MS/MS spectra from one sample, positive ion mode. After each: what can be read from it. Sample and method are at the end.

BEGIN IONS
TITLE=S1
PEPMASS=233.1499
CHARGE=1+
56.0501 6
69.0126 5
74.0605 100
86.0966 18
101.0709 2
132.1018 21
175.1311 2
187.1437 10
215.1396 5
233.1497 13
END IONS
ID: Assigned ions: 215.1396 C10H19N2O3+, 187.1437 C9H19N2O2+, 132.1018 C6H14NO2+, 86.0966 C5H12N+, 74.0605 C3H8NO+, 56.0501 C3H6N+. Likely formula C10H20N2O4 ([M+H]+, ion C10H21N2O4+). Likely class: Carboxylic acids and derivatives. (p = 0.99). Eluted at 226 s. CE 30.
Candidates for C10H20N2O4 [M+H]+, with the chance of each: 0.30 Threonylleucine, CC(C)CC(NC(=O)C(N)C(C)O)C(=O)O; 0.10 Thr-Ile, CCC(C)C(NC(=O)C(N)C(C)O)C(=O)O; 0.60 not listed

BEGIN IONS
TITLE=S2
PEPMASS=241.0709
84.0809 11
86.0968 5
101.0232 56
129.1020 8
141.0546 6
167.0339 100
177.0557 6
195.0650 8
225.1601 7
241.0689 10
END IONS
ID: Small ions: 141.0546 C7H9O3+, 101.0232 C4H5O3+. Eluted at 227 s. CE 30.

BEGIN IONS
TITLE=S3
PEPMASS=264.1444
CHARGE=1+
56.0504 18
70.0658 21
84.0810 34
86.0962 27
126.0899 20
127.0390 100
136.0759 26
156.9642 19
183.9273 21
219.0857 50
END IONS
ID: Mass differences fit C2H7N to 219.0857, C6H12O6 to 84.0810. Small ions: 86.0962 C5H12N+, 84.0810 C5H10N+, 70.0658 C4H8N+. Possible markers: 86.0962 (leucine or isoleucine immonium), 84.0810 (lysine or pipecolate immonium), 70.0658 (proline immonium). Eluted at 228 s. CE 30.

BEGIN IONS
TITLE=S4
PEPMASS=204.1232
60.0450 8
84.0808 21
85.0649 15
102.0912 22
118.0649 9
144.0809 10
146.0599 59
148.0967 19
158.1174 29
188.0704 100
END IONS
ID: Mass differences fit CH2O2 to 158.1174. Peaks explained: 158.1174 C8H16NO2+, 148.0967 C6H14NO3+, 118.0649 C8H8N+, 102.0912 C5H12NO+, 85.0649 C5H9O+, 84.0808 C5H10N+. Ion formula probably C9H18NO4+. Some main peaks are unassigned, so the spectrum may be mixed. Eluted at 232 s. CE 30.

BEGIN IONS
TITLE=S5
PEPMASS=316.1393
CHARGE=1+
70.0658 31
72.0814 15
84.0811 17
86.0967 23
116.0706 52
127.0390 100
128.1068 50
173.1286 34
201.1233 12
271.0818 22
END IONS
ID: Mass differences fit C2H7N to 271.0818. Ion formula probably C14H22NO7+. This spectrum alone may not be enough to confirm it. (p = 0.56). Eluted at 234 s. CE 30.

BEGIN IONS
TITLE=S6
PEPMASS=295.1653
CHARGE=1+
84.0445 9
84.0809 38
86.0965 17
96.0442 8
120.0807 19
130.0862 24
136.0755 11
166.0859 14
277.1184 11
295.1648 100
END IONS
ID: Peaks explained: 130.0862 C6H12NO2+, 120.0807 C8H10N+, 84.0809 C5H10N+. Likely formula C15H22N2O4 ([M+H]+, ion C15H23N2O4+). Likely class: Carboxylic acids and derivatives. (p = 0.78). Eluted at 242 s. CE 30.
Candidates for C15H22N2O4 [M+H]+, with the chance of each: 0.10 NCCCCC(NC(Cc1ccccc1)C(=O)O)C(=O)O; 0.08 2-(6-aminohexanoylamino)-3-(4-hydroxyphenyl)propanoic acid, NCCCCCC(=O)NC(Cc1ccc(O)cc1)C(=O)O; 0.03 NCCCCC(NC(=O)CCc1ccc(O)cc1)C(=O)O (in silico); 0.79 not listed

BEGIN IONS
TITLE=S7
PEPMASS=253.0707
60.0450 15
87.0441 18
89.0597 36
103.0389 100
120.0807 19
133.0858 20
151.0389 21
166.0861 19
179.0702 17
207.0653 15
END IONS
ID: Small ions: 103.0389 C4H7O3+, 89.0597 C4H9O2+, 87.0441 C4H7O2+. Possible markers: 89.0597 (polyethylene glycol unit). The spectrum may be mixed. Eluted at 260 s. CE 30.

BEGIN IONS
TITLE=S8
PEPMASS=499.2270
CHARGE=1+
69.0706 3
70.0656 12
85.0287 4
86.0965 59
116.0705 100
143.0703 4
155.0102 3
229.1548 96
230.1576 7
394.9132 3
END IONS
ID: Small ions: 116.0705 C5H10NO2+, 86.0965 C5H12N+, 70.0656 C4H8N+. Possible markers: 86.0965 (leucine or isoleucine immonium). Formula candidates: C27H35N2O5S+ (85% of fragment height); C23H35N2O10+ (79% of fragment height). Eluted at 260 s. CE 30.

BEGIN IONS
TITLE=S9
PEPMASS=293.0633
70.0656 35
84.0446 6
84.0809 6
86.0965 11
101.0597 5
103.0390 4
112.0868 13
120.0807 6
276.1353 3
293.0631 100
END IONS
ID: Small ions: 112.0868 C5H10N3+, 86.0965 C5H12N+, 70.0656 C4H8N+. Possible markers: 86.0965 (leucine or isoleucine immonium), 70.0656 (proline immonium). Eluted at 261 s. CE 30.

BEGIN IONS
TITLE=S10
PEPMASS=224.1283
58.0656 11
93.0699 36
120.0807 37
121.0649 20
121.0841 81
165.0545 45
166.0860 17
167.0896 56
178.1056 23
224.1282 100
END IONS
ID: Mass differences fit C3H9N to 165.0545. The ion is C12H18NO3+. A better scan would help confirm this. (p = 0.98) The spectrum may be mixed. Eluted at 269 s. CE 30.

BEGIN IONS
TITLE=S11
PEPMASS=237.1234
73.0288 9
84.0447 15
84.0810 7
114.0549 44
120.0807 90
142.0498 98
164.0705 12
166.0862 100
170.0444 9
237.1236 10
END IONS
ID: Assigned ions: 166.0862 C9H12NO2+, 142.0498 C6H8NO3+. Tentatively Ala-phe, CC(N)C(=O)NC(Cc1ccccc1)C(=O)O or a related isomer (C12H16N2O3, [M+H]+). Likely class: Carboxylic acids and derivatives. (p = 0.51). Eluted at 275 s. CE 30.
Candidates for C12H16N2O3 [M+H]+, with the chance of each: 0.10 Ala-phe, CC(N)C(=O)NC(Cc1ccccc1)C(=O)O; 0.90 not listed

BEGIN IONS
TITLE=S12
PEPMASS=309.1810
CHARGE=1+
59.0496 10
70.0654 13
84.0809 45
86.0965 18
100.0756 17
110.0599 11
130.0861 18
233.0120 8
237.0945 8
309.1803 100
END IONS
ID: Fragment formulas: 130.0861 C6H12NO2+, 84.0809 C5H10N+. Ion formula probably C16H25N2O4+. (p = 0.69). Eluted at 288 s. CE 30.

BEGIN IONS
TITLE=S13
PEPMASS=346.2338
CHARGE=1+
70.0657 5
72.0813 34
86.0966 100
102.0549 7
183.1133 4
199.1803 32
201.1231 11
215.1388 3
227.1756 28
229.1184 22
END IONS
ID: Peaks explained: 86.0966 C5H12N+, 72.0813 C4H10N+. Tentatively Leu-Thr-Ile, CCC(C)C(NC(=O)C(NC(=O)C(N)CC(C)C)C(C)O)C(=O)O or a related isomer (C16H31N3O5, [M+H]+). Likely class: Polypeptides. (p = 0.51). Eluted at 290 s. CE 30.

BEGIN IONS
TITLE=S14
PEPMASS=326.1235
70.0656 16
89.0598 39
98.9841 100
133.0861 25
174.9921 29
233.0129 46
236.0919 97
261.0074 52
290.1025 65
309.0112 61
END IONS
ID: Mass differences fit 2 H2O to 290.1025. Ion formula probably C15H20NO7+. This ion alone may not settle the call. Some main peaks are unassigned, so the spectrum may be mixed. Eluted at 295 s. CE 30.

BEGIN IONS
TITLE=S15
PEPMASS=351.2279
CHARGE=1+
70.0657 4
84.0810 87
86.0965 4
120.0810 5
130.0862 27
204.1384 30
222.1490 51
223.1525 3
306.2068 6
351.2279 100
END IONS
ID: Formula candidates: C19H31N2O4+ (94% of fragment height). If right, neutral C19H30N2O4, [M+H]+. If C19H31N2O4+: main product ions: 306.2068 C18H28NO3+, 222.1490 C13H20NO2+, 204.1384 C13H18NO+, 130.0862 C6H12NO2+, 120.0810 C8H10N+, 84.0810 C5H10N+. Eluted at 297 s. CE 30.

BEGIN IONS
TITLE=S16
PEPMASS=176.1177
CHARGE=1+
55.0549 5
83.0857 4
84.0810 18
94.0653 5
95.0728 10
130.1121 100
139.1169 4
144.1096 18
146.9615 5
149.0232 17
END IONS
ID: Mass differences fit CH2O2 to 130.1121. Small ions: 84.0810 C5H10N+. Possible markers: 84.0810 (lysine or pipecolate immonium). Eluted at 298 s. CE 30.

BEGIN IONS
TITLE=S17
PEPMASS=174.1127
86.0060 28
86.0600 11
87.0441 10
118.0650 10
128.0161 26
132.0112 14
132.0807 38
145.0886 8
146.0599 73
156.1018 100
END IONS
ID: Mass differences fit H2O to 156.1018. Assigned ions: 156.1018 C8H14NO2+, 87.0441 C4H7O2+, 86.0600 C4H8NO+. Ion formula probably C8H16NO3+. The spectrum may be mixed. Eluted at 299 s. CE 30.

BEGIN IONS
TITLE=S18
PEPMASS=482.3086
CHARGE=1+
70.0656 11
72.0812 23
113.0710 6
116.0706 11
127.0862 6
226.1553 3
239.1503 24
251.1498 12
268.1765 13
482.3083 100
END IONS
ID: Fragments: 268.1765 C12H22N5O2+, 251.1498 C12H19N4O2+, 239.1503 C11H19N4O2+, 72.0812 C4H10N+. Ion formula probably C22H40N7O5+. (p = 0.54). Eluted at 313 s. CE 30.

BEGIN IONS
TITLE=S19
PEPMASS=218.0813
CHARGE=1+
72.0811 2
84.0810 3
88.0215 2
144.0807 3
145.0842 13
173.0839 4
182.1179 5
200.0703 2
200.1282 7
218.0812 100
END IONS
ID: Mass differences fit H2O to 200.0703, C2H2O3 to 144.0807. The ion is C12H12NO3+. This ion alone may not settle the call. Eluted at 315 s. CE 30.

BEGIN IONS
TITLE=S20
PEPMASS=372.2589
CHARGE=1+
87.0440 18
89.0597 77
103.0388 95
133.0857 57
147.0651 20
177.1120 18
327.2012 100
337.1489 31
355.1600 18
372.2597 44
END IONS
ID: Mass differences fit C2H7N to 327.2012. Assigned ions: 327.2012 C14H31O8+, 147.0651 C6H11O4+, 103.0388 C4H7O3+, 89.0597 C4H9O2+. Likely formula C16H34O8 ([M+NH4]+, ion C16H38NO8+). Likely class: Organooxygen compounds. (p = 0.79). Eluted at 331 s. CE 30.
Candidates for C16H34O8 [M+NH4]+, with the chance of each: 0.30 CCOCCOCCOCCOCCOCCOCCOCCO; 0.05 CCC(O)COCCOCCOCCOCCOCCOCCO; 0.65 not listed

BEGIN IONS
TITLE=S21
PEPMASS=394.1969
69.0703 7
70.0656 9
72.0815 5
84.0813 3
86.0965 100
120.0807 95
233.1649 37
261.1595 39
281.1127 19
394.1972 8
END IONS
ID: Fragment formulas: 120.0807 C8H10N+, 86.0965 C5H12N+. Tentatively Ile-Phe-Asp, CCC(C)C(N)C(=O)NC(Cc1ccccc1)C(=O)NC(CC(=O)O)C(=O)O or a related isomer (C19H27N3O6, [M+H]+). Likely class: Carboxylic acids and derivatives. (p = 0.52). Eluted at 335 s. CE 30.
Candidates for C19H27N3O6 [M+H]+, with the chance of each: 0.52 Ile-Phe-Asp, CCC(C)C(N)C(=O)NC(Cc1ccccc1)C(=O)NC(CC(=O)O)C(=O)O; 0.09 Leu-Phe-Asp, CC(C)CC(N)C(=O)NC(Cc1ccccc1)C(=O)NC(CC(=O)O)C(=O)O; 0.39 not listed

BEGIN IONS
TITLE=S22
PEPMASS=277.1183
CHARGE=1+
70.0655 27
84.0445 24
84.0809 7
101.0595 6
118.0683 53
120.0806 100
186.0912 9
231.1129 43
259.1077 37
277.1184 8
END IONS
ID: Mass differences fit H2O to 259.1077, CH2O2 to 231.1129. Assigned ions: 231.1129 C13H15N2O2+, 120.0806 C8H10N+. Tentatively 3-(5-benzyl-3,6-dioxopiperazin-2-yl)propanoic acid, O=C(O)CCC1NC(=O)C(Cc2ccccc2)NC1=O or a related isomer (C14H16N2O4, [M+H]+). Likely class: Carboxylic acids and derivatives. (p = 0.66). Eluted at 337 s. CE 30.
Candidates for C14H16N2O4 [M+H]+, with the chance of each: 0.66 3-(5-benzyl-3,6-dioxopiperazin-2-yl)propanoic acid, O=C(O)CCC1NC(=O)C(Cc2ccccc2)NC1=O; 0.34 not listed

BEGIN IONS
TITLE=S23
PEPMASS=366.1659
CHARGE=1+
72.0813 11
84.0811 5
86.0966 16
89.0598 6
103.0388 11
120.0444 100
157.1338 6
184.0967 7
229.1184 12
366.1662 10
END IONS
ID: Fragment formulas: 229.1184 C10H17N2O4+, 120.0444 C7H6NO+, 103.0388 C4H7O3+, 86.0966 C5H12N+. Ion formula probably C17H24N3O6+. (p = 0.51). Eluted at 346 s. CE 30.

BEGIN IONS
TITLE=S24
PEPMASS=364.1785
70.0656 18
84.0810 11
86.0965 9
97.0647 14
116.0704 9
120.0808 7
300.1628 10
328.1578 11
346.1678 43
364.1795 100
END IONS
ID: Mass differences fit H2O to 346.1678, 2 H2O to 328.1578, CH2O2 + H2O to 300.1628. Formula candidates: C16H30NO6S+ (92% of fragment height). If right, neutral C16H29NO6S, [M+H]+. If C16H30NO6S+: main product ions: 346.1678 C16H28NO5S+, 328.1578 C16H26NO4S+, 300.1628 C15H26NO3S+, 97.0647 C6H9O+, 84.0810 C5H10N+, 70.0656 C4H8N+. Eluted at 346 s. CE 30.

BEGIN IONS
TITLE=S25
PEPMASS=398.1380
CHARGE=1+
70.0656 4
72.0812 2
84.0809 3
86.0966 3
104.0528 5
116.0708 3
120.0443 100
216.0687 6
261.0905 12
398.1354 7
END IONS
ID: Formula candidates: C17H24N3O6S+ (89% of fragment height). If right, neutral C17H23N3O6S, [M+H]+. Eluted at 347 s. CE 30.

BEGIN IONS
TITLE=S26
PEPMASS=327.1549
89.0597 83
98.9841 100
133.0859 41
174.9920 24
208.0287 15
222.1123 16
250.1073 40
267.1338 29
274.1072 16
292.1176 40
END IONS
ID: Mass differences fit H2O + NH3 to 292.1176, C2H4O2 to 267.1338. Ion formula probably C15H23N2O6+. This spectrum alone may not be enough to confirm it. (p = 0.82). Eluted at 352 s. CE 30.

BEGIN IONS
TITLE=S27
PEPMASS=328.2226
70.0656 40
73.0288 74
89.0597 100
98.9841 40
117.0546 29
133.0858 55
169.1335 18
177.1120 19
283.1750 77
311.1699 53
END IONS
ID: Ion formula probably C16H30N3O4+. This ion alone may not settle the call. (p = 0.70) The spectrum may be mixed. Eluted at 366 s. CE 30.

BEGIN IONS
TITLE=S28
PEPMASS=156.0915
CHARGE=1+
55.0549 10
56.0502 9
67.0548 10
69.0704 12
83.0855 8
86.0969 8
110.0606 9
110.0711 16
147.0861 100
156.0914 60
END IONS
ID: Small ions: 110.0606 C6H8NO+, 86.0969 C5H12N+. Eluted at 367 s. CE 30.

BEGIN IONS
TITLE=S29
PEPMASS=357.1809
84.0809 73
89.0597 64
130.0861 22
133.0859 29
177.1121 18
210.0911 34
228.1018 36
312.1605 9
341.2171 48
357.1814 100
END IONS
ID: Mass differences fit CH3NO to 312.1605. Small ions: 130.0861 C6H12NO2+, 89.0597 C4H9O2+, 84.0809 C5H10N+. Possible markers: 89.0597 (polyethylene glycol unit), 84.0809 (lysine or pipecolate immonium). Eluted at 368 s. CE 30.

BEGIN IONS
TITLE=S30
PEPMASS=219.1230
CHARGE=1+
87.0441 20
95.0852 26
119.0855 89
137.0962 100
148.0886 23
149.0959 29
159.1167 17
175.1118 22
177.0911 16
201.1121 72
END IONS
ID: Mass differences fit H2O to 201.1121. Main product ions: 201.1121 C10H17O4+, 137.0962 C9H13O+, 119.0855 C9H11+, 95.0852 C7H11+, 87.0441 C4H7O2+. Likely formula C10H18O5 ([M+H]+, ion C10H19O5+). (p = 0.87). Eluted at 370 s. CE 30.
Candidates for C10H18O5 [M+H]+, with the chance of each: 0.31 Hydroxysebacic acid, O=C(O)CCCCCCC(O)CC(=O)O; 0.69 not listed

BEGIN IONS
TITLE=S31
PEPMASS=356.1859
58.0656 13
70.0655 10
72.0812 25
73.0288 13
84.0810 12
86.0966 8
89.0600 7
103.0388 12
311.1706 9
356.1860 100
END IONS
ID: Small ions: 73.0288 C3H5O2+, 72.0812 C4H10N+, 58.0656 C3H8N+. Eluted at 370 s. CE 30.

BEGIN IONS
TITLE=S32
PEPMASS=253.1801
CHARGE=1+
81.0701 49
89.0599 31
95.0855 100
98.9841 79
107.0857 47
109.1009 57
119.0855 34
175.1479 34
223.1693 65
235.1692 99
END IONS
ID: Mass differences fit H2O to 235.1692, CH2O to 223.1693. Small ions: 109.1009 C8H13+, 95.0855 C7H11+, 81.0701 C6H9+. Eluted at 377 s. CE 30.

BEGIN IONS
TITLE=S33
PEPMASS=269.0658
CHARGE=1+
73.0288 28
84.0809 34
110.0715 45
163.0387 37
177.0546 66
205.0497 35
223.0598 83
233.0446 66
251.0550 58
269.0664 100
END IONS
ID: Mass differences fit H2O to 251.0550, 2 H2O to 233.0446, CH2O2 to 223.0598, CH2O2 + H2O to 205.0497. Small ions: 110.0715 C5H8N3+, 73.0288 C3H5O2+. Possible markers: 110.0715 (histidine immonium). Eluted at 378 s. CE 30.

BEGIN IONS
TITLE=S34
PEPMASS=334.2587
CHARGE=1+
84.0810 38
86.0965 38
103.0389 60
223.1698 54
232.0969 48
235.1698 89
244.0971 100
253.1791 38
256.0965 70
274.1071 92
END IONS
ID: Small ions: 103.0389 C4H7O3+, 86.0965 C5H12N+, 84.0810 C5H10N+. Possible markers: 86.0965 (leucine or isoleucine immonium), 84.0810 (lysine or pipecolate immonium). Eluted at 385 s. CE 30.

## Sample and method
MS platform: Thermo Scientific Q Exactive Plus
